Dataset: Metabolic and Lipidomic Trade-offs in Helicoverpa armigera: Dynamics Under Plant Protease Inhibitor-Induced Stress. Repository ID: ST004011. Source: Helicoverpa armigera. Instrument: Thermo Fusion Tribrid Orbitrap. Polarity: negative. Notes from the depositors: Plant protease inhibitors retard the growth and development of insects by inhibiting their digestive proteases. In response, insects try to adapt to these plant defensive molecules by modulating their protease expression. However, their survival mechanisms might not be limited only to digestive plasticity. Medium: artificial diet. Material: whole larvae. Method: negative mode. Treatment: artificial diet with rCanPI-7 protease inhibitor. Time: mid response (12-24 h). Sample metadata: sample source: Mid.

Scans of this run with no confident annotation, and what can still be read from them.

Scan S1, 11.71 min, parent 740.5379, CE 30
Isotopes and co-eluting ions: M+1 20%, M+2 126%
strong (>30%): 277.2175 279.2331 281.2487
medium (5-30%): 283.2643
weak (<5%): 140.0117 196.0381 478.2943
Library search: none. Candidate ion formulas, none certain: C47H70N3O4-, score 0.15.

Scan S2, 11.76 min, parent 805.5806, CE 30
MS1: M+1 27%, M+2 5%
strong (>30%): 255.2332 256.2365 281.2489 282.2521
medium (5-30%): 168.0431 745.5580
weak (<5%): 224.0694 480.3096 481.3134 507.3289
Likely the lipid PC 34:1 (C42H82NO8P, [M+HCOO]-). The selected precursor is its M+1 isotope peak.

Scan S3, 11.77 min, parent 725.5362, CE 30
strong (>30%): 277.2174 [C18H29O2-] 278.2208
medium (5-30%): 279.2330 [C18H31O2-] 280.2363 464.3148 465.3185 725.5320 [precursor]
weak (<5%): 78.9586 140.0115 196.0381 407.2446 447.3079 463.3033
A weak lead: PE-Cer 36:0;O2, C38H79N2O6P, [M+Cl]-. This ion alone may not settle the call.

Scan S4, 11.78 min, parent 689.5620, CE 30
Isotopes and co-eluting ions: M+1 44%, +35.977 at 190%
strong (>30%): 140.0117 [C2H7NO4P-] 689.5593 [precursor]
medium (5-30%): 78.9590 [O3P-]
weak (<5%): 141.0147 155.0989 183.2289 192.0601 363.2134 369.0224 452.7961 524.7820 577.4049
Likely the lipid PE-Cer 36:0;O2 (C38H79N2O6P, [M-H]-).

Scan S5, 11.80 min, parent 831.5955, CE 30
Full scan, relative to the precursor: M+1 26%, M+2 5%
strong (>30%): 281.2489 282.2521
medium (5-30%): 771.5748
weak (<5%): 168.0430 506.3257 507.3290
Likely formula C44H84NO8P ([M+HCOO]-, ion C45H85NO10P-). Likely class: Glycerophospholipids. The selected precursor is its M+1 isotope peak.

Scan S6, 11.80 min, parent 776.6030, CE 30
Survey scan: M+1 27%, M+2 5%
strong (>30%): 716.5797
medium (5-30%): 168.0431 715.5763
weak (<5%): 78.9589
Composition C42H84N2O8P-; not identified further. The selected precursor is its M+1 isotope peak.

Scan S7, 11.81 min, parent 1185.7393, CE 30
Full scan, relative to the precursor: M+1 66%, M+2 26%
strong (>30%): 152.9957 [C3H6O5P-] 279.2331 [C18H31O2-]
medium (5-30%): 78.9589 [O3P-] 415.2252 [C21H36O6P-] 433.2366 695.4680 [C39H68O8P-]
weak (<5%): 96.9692 171.0062 [C3H8O6P-]
Likely formula C63H112O16P2 ([M-H]-, ion C63H111O16P2-). Likely class: Glycerophospholipids.
Possible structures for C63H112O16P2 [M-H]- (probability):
- CCCCCC=CCC=CCCCCCCCC(=O)OCC(O)COP(=O)(O)OCC(O)COP(=O)(O)OCC(COC(=O)CCCCCCCC=CCC=CCCCCC)OC(=O)CCCCCCCC=CCC=CCCCCC (43%)
- 1,2,2'-trilinoleoyl-,1'-monolysocardiolipin, CCCCCC=CCC=CCCCCCCCC(=O)OCC(COP(=O)(O)OCC(O)COP(=O)(O)OCC(CO)OC(=O)CCCCCCCC=CCC=CCCCCC)OC(=O)CCCCCCCC=CCC=CCCCCC (15%)
- not listed (42%)

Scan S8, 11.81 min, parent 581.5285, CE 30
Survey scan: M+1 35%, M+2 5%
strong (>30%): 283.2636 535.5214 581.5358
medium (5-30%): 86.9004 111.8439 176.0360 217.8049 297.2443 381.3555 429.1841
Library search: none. Candidate ion formulas, none certain: C35H69N2O4-, score 0.66. If C35H69N2O4-: fragments: 535.5214 C34H67N2O2-, 297.2443 C18H33O3-, 283.2636 C18H35O2-. Precursor loses CH2O2 to 535.5214.

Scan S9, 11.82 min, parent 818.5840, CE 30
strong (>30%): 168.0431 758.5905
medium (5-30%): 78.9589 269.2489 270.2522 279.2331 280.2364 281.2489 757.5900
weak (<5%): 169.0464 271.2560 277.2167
Composition C44H83NO10P-; not identified further. The selected precursor is its M+2 isotope peak. The spectrum may be mixed.

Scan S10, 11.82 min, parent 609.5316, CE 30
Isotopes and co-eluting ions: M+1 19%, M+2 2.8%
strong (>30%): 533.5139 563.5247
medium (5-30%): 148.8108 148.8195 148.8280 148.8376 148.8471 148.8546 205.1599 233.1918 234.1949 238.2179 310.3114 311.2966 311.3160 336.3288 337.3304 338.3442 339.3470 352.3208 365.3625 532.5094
Composition C37H70NO5-; not identified further. The selected precursor is its M+1 isotope peak.

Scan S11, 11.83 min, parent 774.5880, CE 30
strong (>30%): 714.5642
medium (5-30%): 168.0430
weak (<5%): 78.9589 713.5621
Composition C42H82N2O8P-; not identified further. The selected precursor is its M+1 isotope peak.

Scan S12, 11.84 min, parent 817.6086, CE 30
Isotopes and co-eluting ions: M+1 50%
strong (>30%): 168.0430 [C4H11NO4P-] 757.5873 [C42H82N2O7P- loss of C2H4O2]
medium (5-30%): 78.9589 [O3P-] 269.2489 [C17H33O2-] 270.2521 279.2330 [C18H31O2-] 280.2365
weak (<5%): 122.9850
Likely the lipid SM 38:2;O3 (C43H85N2O7P, [M+HCOO]-).

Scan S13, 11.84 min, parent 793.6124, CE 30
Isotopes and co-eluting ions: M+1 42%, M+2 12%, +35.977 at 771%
strong (>30%): 168.0431 [C4H11NO4P-] 733.5864 [C40H82N2O7P- loss of C2H4O2]
medium (5-30%): 78.9590 [O3P-]
weak (<5%): 277.2180 [C18H29O2-] 278.2210 279.2336 280.2367
Likely the lipid SM 36:0;O3 (C41H85N2O7P, [M+HCOO]-).

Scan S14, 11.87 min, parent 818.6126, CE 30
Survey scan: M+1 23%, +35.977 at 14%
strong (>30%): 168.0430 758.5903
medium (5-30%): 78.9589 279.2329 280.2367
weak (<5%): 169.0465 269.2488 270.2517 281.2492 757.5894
Ion formula probably C44H86N2O9P-. The selected precursor is its M+1 isotope peak.

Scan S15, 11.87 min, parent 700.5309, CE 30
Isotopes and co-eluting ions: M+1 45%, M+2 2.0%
strong (>30%): 253.2173 [C16H29O2-]
medium (5-30%): 255.2332 [C16H31O2-] 281.2487 [C18H33O2-] 464.3142 [C23H47NO6P-] 700.5331 [precursor]
weak (<5%): 225.1858 279.2330 436.2835 446.3040
Likely formula C39H76NO7P ([M-H]-, ion C39H75NO7P-). Likely class: Glycerophospholipids.

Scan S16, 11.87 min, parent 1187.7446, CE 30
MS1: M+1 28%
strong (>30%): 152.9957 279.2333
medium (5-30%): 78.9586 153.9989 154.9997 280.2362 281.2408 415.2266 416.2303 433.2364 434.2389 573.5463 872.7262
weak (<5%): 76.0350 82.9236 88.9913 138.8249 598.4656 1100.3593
Ion formula probably C63H111O16P2-. The selected precursor is its M+2 isotope peak.

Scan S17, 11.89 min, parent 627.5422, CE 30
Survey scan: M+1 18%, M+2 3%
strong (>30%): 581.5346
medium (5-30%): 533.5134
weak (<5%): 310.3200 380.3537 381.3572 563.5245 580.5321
Composition C37H72NO6-; not identified further. The selected precursor is its M+1 isotope peak.

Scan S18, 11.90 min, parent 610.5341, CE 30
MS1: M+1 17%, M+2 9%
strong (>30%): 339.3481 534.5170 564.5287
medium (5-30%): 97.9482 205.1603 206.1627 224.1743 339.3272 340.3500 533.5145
Likely inorganic or metal-containing ion. A better scan would help confirm this.

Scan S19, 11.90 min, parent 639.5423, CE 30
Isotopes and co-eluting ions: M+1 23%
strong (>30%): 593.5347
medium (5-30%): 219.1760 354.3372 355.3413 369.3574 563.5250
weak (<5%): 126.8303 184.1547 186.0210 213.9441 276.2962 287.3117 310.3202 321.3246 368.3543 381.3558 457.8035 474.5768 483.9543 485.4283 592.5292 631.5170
Ion formula probably C38H72NO6-. The selected precursor is its M+1 isotope peak.

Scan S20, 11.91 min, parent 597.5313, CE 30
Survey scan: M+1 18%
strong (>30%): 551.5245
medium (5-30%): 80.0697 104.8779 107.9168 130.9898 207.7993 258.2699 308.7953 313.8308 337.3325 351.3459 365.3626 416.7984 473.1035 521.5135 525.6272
Likely inorganic or metal-containing ion.

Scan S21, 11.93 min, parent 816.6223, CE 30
strong (>30%): 269.2488 [C17H33O2-] 279.2330 [C18H31O2-]
medium (5-30%): 89.0243 [C3H5O3-] 119.0349 [C4H7O4-] 267.2332 [C17H31O2-] 281.2488 [C18H33O2-] 590.5514 [C38H72NO3-] 756.5525 770.6154 [C44H84NO9- loss of CH2O2]
weak (<5%): 101.0240 [C4H5O3-] 113.0240 168.0428 494.3257 608.5634 [C38H74NO4-]
Ion formula probably C45H86NO11-. The spectrum may be mixed.

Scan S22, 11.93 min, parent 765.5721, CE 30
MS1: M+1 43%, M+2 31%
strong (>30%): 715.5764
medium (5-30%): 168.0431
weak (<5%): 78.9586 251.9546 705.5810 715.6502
Ion formula probably C41H83ClN2O6P-.
